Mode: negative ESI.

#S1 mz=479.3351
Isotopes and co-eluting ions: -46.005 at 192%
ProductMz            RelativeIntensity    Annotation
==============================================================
87.008               2520                 C3H3O3-
121.998              1931
247.995              1752
248.803              1837
287.885              1565
405.171              2289
415.320              4902                 C27H43O3- (CH2O2 + H2O lost)
433.331              10000                C27H45O4- (CH2O2 lost)
441.142              2087
479.334              2522                 precursor
Annotation?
Ion formula probably C28H47O6-. A better scan would help confirm this. Eluted at 162 s. CE 35.

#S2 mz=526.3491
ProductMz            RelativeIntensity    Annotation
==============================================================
78.958               581                  O3P-
125.096              2312                 C8H13O-
126.100              698
168.042              687                  C4H11NO4P-
187.097              1876                 C9H15O4-
188.100              669
225.203              345
236.052              390
237.941              365
243.103              341
243.123              649                  C12H19O5-
244.126              582
261.133              1154
262.136              551
281.247              1637                 C18H33O2-
282.250              3696
313.235              357
361.708              362
377.244              643                  C19H38O5P-
402.717              366
466.328              10000                C23H49NO6P- (C2H4O2 lost)
Which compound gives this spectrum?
C25H53NO8P-; most likely C24H52NO6P as [M+HCOO]-. No structure assigned. Likely class: Glycerophospholipids. A better scan would help confirm this. The spectrum may be mixed. Eluted at 164 s. CE 35.

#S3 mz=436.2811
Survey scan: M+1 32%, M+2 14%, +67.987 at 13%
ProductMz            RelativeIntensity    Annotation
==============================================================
78.958               2035                 O3P-
121.898              737
140.011              1345                 C2H7NO4P-
175.915              682
196.037              2133                 C5H11NO5P-
239.237              1375                 C16H31O-
295.227              1472                 C18H31O3-
331.155              691
391.436              706
413.066              671
430.521              681
436.281              10000                precursor
What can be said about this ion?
Likely the lipid LPE O-16:1 (C21H44NO6P, [M-H]-). Eluted at 164 s. CE 35.

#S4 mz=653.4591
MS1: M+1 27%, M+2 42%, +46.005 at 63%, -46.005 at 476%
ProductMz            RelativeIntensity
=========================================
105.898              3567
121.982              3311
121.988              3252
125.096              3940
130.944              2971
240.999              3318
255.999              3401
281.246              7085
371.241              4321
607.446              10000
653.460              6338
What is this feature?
Composition C37H65O9-; not identified further. A better scan would help confirm this. Eluted at 164 s. CE 35.

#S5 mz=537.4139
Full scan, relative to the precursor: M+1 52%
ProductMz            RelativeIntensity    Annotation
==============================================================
112.985              1073
129.058              699
171.102              2050                 C9H15O3-
211.132              1245                 C12H19O3-
225.185              7046                 C14H25O2-
229.207              679
251.020              679
277.108              1063
293.210              1422                 C18H29O3-
311.221              10000                C18H31O4-
340.029              780
383.657              686
491.193              1412
537.414              4656                 precursor
What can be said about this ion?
Ion formula probably C32H57O6-. Eluted at 165 s. CE 35.

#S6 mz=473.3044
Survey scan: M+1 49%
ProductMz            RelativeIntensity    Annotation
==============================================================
73.077               450
80.952               394
149.096              1780                 C10H13O-
226.819              516
311.201              1736                 C21H27O2-
323.200              1243                 C22H27O2-
347.855              429
372.048              491
407.471              429
473.304              10000                precursor
Which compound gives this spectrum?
Ion formula probably C32H41O3-. A better scan would help confirm this. Eluted at 165 s. CE 35.
Structure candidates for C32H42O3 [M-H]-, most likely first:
- CC(C)(C)c1ccc(O)c(Cc2cc(C(C)(C)C)cc(Cc3cc(C(C)(C)C)ccc3O)c2O)c1: 23%
- CC(C)(C)c1ccc(Cc2cc(C(C)(C)C)cc(Cc3ccc(C(C)(C)C)cc3O)c2O)c(O)c1: 7%
- 2,3-bis[2-(2,3-diethylphenoxy)propyl]phenol, CCc1cccc(OC(C)Cc2cccc(O)c2CC(C)Oc2cccc(CC)c2CC)c1CC: 4%
- 2,3-bis[2-(2-butylphenoxy)propyl]phenol, CCCCc1ccccc1OC(C)Cc1cccc(O)c1CC(C)Oc1ccccc1CCCC: 3%
- other: 63%

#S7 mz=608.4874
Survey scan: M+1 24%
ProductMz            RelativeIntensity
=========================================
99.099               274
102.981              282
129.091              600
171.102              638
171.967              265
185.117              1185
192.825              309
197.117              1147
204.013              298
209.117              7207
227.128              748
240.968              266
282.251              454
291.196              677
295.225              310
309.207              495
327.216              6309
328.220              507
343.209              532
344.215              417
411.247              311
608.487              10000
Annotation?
Candidate ion formulas, none certain: C36H66NO6- (75% of fragment height). Under C36H66NO6-: fragment formulas: 343.209 C18H31O6-, 327.216 C18H31O5-, 309.207 C18H29O4-, 295.225 C18H31O3-, 291.196 C18H27O3-, 227.128 C12H19O4-, 209.117 C12H17O3-, 197.117 C11H17O3-, 185.117 C10H17O3-, 171.102 C9H15O3-, 129.091 C7H13O2-. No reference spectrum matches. Eluted at 166 s. CE 35.

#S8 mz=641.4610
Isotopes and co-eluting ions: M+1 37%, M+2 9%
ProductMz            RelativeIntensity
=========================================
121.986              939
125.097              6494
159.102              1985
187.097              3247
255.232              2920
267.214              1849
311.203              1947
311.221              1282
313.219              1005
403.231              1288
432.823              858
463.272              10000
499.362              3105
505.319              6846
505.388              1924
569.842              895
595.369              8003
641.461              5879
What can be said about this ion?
Composition C36H65O9-; not identified further. Eluted at 166 s. CE 35.

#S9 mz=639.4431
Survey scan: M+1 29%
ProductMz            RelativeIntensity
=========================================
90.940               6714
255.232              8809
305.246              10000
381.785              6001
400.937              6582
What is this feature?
Composition C36H63O9-; not identified further. A better scan would help confirm this. Much of the strong signal is not assigned to this ion. Eluted at 166 s. CE 35.

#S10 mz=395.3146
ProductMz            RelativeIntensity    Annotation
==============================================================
131.071              3872                 C6H11O3-
253.216              4473                 C16H29O2-
281.247              10000                C18H33O2-
293.049              3606
342.068              4124
What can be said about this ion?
Ion formula probably C24H43O4-. The spectrum may be mixed. Eluted at 166 s. CE 35.

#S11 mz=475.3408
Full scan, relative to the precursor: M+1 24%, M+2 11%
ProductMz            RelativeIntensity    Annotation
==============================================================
75.093               372
106.956              414
137.060              798                  C8H9O2-
143.875              415
165.055              4780                 C9H9O3-
181.049              425
209.044              1379
223.894              345
244.811              374
305.371              396
463.344              514
475.341              10000                precursor
Which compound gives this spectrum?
C27H48NaO5-; most likely C27H50O5 as [M+Na-2H]-. No structure assigned. Another ion of the same compound would help confirm this. Eluted at 167 s. CE 35.

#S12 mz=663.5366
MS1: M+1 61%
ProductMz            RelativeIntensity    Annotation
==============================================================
96.959               684
103.848              329
109.956              345
241.970              397
254.163              353
297.242              522                  C18H33O3-
305.965              396
325.930              391
331.263              10000                C22H35O2-
336.766              369
458.711              365
563.524              432
Annotation?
Ion formula probably C44H71O4-. A better scan would help confirm this. Eluted at 168 s. CE 35.

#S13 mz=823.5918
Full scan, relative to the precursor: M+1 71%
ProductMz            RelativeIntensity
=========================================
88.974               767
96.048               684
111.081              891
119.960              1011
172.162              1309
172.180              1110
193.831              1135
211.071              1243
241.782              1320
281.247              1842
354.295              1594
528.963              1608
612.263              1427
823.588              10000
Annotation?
Ion formula probably C47H83O11-. A better scan would help confirm this. Eluted at 168 s. CE 35.

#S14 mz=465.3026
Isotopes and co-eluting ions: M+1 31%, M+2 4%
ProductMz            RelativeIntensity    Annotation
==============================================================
96.959               2234                 HO4S-
114.854              85
184.803              82
189.108              81
255.230              82
260.872              143
281.248              142                  C18H33O2-
333.071              130
426.347              101
465.302              10000                precursor
Best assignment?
Tentatively cholesterol sulfate, CC(C)CCCC(C)C1CCC2C3CC=C4CC(OS(=O)(=O)O)CCC4(C)C3CCC12C or a related isomer (C27H46O4S, [M-H]-). Eluted at 168 s. CE 35.
Structure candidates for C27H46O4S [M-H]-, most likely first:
- cholesterol sulfate, CC(C)CCCC(C)C1CCC2C3CC=C4CC(OS(=O)(=O)O)CCC4(C)C3CCC12C: 47%
- CC(CCC(C)(C)C)C1CCC2C3CC=C4CC(OS(=O)(=O)O)CCC4(C)C3CCC12C: 9%
- CC(C)CCCC(C)C1CC2C3CC=C4CC(OS(=O)(=O)O)CCC4(C)C3CCC2(C)C1: 6%
- other: 38%

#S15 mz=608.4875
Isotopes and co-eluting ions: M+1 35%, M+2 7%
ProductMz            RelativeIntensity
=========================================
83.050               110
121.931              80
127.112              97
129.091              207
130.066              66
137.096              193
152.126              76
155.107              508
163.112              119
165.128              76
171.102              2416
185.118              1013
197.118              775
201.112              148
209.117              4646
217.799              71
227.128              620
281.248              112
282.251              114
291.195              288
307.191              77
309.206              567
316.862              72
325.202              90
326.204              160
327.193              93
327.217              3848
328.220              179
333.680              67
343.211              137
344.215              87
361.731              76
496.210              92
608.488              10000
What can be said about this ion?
Candidate ion formulas, none certain: C36H66NO6- (98% of fragment height). The first would be C36H67NO6 as [M-H]-. Under C36H66NO6-: fragment formulas: 327.217 C18H31O5-, 309.206 C18H29O4-, 291.195 C18H27O3-, 227.128 C12H19O4-, 209.117 C12H17O3-, 197.118 C11H17O3-, 185.118 C10H17O3-, 171.102 C9H15O3-, 155.107 C9H15O2-, 137.096 C9H13O-, 129.091 C7H13O2-. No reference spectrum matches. Eluted at 169 s. CE 35.

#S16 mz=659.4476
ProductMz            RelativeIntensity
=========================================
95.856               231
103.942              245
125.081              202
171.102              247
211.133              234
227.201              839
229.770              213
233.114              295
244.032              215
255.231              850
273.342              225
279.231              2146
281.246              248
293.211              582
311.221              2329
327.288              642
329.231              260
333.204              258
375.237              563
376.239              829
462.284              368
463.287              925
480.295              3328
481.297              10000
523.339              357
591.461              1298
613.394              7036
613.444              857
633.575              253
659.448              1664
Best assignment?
Ion formula probably C37H64NaO8-. Another ion of the same compound would help confirm this. Much of the strong signal is not assigned to this ion. The spectrum may be mixed. Eluted at 170 s. CE 35.

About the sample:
Instrument: Obitrap ID-X Tribrid
Method: HILIC, negative ESI, metabolomics
Run type: pooled QC
Sample: material: Bone
Study: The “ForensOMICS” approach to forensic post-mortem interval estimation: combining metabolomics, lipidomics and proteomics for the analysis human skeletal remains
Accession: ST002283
